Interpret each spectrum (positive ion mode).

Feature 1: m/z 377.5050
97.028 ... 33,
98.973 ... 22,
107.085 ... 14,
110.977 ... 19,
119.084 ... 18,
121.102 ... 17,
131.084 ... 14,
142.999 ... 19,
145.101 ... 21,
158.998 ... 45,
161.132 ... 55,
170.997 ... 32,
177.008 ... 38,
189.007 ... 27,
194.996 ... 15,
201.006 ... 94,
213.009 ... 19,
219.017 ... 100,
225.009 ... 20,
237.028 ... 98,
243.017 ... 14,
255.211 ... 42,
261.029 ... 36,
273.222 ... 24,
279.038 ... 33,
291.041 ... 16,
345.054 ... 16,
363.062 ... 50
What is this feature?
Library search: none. No formula scored well. Low-mass fragments fit 161.132 C12H17+, 145.101 C11H13+, 121.102 C9H13+, 107.085 C8H11+, 97.028 C5H5O2+. Observed at 3.1 min.

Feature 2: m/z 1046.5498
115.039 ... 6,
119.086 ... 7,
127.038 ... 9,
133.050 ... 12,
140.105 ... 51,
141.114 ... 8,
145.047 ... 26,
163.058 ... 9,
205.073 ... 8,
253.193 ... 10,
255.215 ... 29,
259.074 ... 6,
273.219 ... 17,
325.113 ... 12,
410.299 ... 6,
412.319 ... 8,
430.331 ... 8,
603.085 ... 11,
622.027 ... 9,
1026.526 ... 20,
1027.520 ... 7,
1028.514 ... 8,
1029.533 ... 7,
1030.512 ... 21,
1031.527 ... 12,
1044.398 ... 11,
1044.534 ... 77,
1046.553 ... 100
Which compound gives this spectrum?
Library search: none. No formula scored well. Low-mass fragments fit 119.086 C9H11+, 115.039 C5H7O3+. Observed at 2.8 min.

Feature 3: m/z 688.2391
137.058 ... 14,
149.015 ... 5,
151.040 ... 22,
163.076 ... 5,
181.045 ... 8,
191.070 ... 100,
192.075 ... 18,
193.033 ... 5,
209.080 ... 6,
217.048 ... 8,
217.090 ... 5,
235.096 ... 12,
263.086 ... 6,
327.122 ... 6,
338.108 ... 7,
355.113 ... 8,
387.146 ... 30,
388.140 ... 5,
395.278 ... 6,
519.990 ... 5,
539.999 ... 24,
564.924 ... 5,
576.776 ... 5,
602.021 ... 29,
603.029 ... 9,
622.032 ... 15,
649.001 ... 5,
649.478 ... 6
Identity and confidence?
Ion formula probably C30H42NO17+. Estimated probability 0.80. Observed at 2.8 min.
Peak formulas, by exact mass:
- 388.140 C20H22NO7+
- 338.108 C12H20NO10+
- 327.122 C19H19O5+
- 263.086 C21H11+
- 235.096 C13H15O4+
- 217.048 C12H9O4+
- 209.080 C11H13O4+
- 193.033 C6H9O7+
- 191.070 C11H11O3+

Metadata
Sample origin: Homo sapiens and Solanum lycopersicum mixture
Acquired on: maXis
Run details: material: mixture of human serum (NIST SRM 1950), human fecal extracts and tomato seedling extract; serum percent: 0; extract: 70/30 methanol/water, SPE Oasis HLB
Study: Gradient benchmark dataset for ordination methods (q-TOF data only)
